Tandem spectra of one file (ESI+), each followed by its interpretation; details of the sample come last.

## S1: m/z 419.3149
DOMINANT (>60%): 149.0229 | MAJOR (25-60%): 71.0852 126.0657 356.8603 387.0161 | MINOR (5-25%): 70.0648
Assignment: No confident formula. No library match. RT 697 s. CE 35.

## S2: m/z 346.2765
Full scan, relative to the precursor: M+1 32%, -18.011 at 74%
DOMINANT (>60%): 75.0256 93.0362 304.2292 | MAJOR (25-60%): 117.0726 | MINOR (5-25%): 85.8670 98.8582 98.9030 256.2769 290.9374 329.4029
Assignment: Ion formula probably C19H40NO2S+. This scan alone may not settle the call. RT 698 s. CE 35.
Peak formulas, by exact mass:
- 304.2292 C16H34NO2S+ loss of C3H6
- 117.0726 C6H13S+
- 93.0362 C3H9OS+
- 75.0256 C3H7S+

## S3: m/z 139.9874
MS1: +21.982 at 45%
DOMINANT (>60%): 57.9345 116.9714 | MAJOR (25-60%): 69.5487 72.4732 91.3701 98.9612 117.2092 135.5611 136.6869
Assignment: Likely inorganic or metal-containing ion. RT 700 s. CE 35.

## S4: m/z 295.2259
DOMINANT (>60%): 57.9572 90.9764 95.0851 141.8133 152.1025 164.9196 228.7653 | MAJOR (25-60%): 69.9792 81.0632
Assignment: The ion is C18H31O3+. This scan alone may not settle the call. Some main peaks are unassigned, so the spectrum may be mixed. The spectrum may be mixed. RT 700 s. CE 35.

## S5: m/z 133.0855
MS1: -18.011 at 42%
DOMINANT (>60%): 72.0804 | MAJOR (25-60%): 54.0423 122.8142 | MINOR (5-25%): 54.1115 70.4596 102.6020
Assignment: The ion is C6H13O3+. This scan alone may not settle the call. Some main peaks are unassigned, so the spectrum may be mixed. RT 702 s. CE 35.

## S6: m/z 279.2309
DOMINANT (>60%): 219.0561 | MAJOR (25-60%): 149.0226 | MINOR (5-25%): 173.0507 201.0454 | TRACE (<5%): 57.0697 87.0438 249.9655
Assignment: The ion is C18H31O2+. This scan alone may not settle the call. The spectrum may be mixed. RT 702 s. CE 35.

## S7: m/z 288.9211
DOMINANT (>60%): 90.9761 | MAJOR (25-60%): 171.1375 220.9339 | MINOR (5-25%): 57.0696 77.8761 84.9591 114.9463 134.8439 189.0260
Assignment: No confident formula. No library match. RT 703 s. CE 35.

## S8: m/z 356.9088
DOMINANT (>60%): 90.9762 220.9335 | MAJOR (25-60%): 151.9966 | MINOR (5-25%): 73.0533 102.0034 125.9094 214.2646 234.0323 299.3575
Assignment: Likely inorganic or metal-containing ion. This scan alone may not settle the call. RT 704 s. CE 35.

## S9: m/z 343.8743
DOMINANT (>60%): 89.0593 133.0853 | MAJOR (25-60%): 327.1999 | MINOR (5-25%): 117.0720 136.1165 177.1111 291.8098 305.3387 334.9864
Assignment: No confident formula. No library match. The spectrum may be mixed. RT 705 s. CE 35.

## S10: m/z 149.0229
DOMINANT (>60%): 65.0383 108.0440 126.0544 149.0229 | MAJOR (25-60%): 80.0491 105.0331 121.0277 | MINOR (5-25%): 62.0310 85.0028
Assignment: The ion is C8H5O3+. Some main peaks are unassigned, so the spectrum may be mixed. The spectrum may be mixed. RT 706 s. CE 35.

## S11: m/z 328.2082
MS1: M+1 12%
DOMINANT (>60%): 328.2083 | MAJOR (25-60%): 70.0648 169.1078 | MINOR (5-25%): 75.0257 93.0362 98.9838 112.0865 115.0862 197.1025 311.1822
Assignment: Ion formula probably C13H26N7O3+. RT 707 s. CE 35.
Peak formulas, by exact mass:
- 328.2083 C13H26N7O3+ precursor
- 197.1025 C8H13N4O2+ loss of C5H13N3O
- 169.1078 C7H13N4O+ loss of C6H13N3O2
- 115.0862 C5H11N2O+
- 112.0865 C5H10N3+
- 70.0648 C4H8N+

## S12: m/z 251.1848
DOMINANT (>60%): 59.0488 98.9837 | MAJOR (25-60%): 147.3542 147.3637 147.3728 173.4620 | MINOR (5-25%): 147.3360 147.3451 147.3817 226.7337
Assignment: The ion is C12H27O5+. This scan alone may not settle the call. Some main peaks are unassigned, so the spectrum may be mixed. RT 708 s. CE 35.

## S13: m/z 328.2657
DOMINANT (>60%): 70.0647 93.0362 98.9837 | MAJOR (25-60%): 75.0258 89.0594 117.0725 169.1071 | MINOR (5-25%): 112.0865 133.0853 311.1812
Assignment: No confident formula. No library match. The spectrum may be mixed. RT 710 s. CE 35.

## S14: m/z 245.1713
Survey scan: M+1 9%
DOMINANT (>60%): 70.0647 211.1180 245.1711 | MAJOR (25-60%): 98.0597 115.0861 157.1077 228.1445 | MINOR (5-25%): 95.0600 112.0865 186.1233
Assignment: Precursor loses NH3 to 228.1445. No confident formula. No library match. RT 711 s. CE 35.

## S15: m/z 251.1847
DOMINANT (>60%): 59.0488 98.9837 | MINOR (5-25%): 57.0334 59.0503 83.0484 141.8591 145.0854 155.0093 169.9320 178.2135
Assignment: The ion is C12H27O5+. This scan alone may not settle the call. Some main peaks are unassigned, so the spectrum may be mixed. RT 712 s. CE 35.

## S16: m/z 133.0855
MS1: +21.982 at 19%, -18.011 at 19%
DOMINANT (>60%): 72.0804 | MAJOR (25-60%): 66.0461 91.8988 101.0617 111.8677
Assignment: Ion formula probably C6H13O3+. Some main peaks are unassigned, so the spectrum may be mixed. RT 717 s. CE 35.

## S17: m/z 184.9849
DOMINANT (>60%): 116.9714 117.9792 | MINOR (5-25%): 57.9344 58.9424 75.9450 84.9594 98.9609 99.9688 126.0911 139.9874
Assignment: Likely inorganic or metal-containing ion. RT 718 s. CE 35.

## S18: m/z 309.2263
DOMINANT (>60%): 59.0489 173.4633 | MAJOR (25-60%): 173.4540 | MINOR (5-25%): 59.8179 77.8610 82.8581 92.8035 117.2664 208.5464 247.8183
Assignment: Ion formula probably C15H33O6+. Some main peaks are unassigned, so the spectrum may be mixed. RT 720 s. CE 35.

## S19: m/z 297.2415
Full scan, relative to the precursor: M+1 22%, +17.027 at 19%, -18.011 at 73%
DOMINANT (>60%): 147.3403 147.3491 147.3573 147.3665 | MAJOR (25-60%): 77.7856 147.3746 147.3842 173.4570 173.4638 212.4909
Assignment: The ion is C18H33O3+. This scan alone may not settle the call. Some main peaks are unassigned, so the spectrum may be mixed. RT 721 s. CE 35.

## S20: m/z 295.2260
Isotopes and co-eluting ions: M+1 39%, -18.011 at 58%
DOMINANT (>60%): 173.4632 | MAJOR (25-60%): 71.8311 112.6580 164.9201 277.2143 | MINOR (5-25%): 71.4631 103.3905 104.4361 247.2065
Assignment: The ion is C18H31O3+. This scan alone may not settle the call. Some main peaks are unassigned, so the spectrum may be mixed. RT 722 s. CE 35.

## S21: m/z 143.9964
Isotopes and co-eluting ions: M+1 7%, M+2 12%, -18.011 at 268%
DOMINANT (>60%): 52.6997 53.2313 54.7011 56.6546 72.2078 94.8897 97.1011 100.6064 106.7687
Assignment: Likely inorganic or metal-containing ion. This scan alone may not settle the call. RT 723 s. CE 35.

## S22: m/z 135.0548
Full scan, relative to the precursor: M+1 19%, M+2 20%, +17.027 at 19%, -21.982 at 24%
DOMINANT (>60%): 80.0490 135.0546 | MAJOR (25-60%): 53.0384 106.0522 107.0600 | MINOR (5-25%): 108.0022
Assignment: Likely formula C7H6N2O ([M+H]+, ion C7H7N2O+). RT 724 s. CE 35.
Peak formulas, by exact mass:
- 135.0546 C7H7N2O+ precursor
- 107.0600 C6H7N2+ loss of CO
- 106.0522 C6H6N2+•
- 80.0490 C5H6N+ loss of C2HNO
- 53.0384 C4H5+ loss of C3H2N2O

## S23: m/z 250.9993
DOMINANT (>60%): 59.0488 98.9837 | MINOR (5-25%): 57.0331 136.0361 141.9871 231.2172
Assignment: Ion formula probably C6H14Cl2O4P+. This scan alone may not settle the call. The spectrum may be mixed. RT 726 s. CE 35.
Peak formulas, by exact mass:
- 59.0488 C3H7O+ loss of C3H7Cl2O3P
- 57.0331 C3H5O+ loss of C3H9Cl2O3P
Ranked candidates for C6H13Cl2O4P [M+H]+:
- Bis-(1-chloro-2-propyl) phosphate, CC(CCl)OP(=O)(O)OC(C)CCl, p=32%
- none of these, p=68%

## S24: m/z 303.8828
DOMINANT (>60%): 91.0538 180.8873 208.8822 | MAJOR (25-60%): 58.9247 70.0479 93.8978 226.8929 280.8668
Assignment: Likely inorganic or metal-containing ion. The spectrum may be mixed. RT 728 s. CE 35.

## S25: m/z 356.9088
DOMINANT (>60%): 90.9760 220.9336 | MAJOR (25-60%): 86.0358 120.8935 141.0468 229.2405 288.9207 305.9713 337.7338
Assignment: Likely inorganic or metal-containing ion. RT 729 s. CE 35.

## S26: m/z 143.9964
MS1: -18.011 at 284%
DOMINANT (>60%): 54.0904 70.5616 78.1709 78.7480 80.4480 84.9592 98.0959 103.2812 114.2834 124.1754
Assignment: Likely inorganic or metal-containing ion. This scan alone may not settle the call. RT 730 s. CE 35.

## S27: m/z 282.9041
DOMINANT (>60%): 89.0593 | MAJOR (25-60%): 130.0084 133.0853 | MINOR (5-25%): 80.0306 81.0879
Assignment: No confident formula. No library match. The spectrum may be mixed. RT 730 s. CE 35.

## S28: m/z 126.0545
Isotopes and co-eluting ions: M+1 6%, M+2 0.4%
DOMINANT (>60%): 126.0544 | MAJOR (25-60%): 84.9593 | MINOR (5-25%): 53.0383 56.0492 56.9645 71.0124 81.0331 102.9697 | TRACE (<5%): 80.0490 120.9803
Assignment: Likely formula C6H7NO2 ([M+H]+, ion C6H8NO2+). RT 730 s. CE 35.

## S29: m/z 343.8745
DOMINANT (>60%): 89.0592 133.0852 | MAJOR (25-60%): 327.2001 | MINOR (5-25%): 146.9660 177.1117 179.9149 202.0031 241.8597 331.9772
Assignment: No confident formula. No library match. The spectrum may be mixed. RT 730 s. CE 35.

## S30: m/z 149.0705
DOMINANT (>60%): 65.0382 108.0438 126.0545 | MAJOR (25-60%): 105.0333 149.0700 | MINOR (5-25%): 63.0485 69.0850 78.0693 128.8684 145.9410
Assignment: Ion formula probably C8H9N2O+. The spectrum may be mixed. RT 732 s. CE 35.

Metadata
Source: Homo sapiens
Acquired on: Obitrap ID-X Tribrid
Study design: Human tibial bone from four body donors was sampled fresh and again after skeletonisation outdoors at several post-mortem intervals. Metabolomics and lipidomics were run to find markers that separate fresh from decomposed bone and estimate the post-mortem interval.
Clinical group: deceased body donor
Material: tibial bone
Decomposition stage: Skeletonised
Method: HILIC, positive ESI, metabolomics
Time: 834 days post-mortem
Data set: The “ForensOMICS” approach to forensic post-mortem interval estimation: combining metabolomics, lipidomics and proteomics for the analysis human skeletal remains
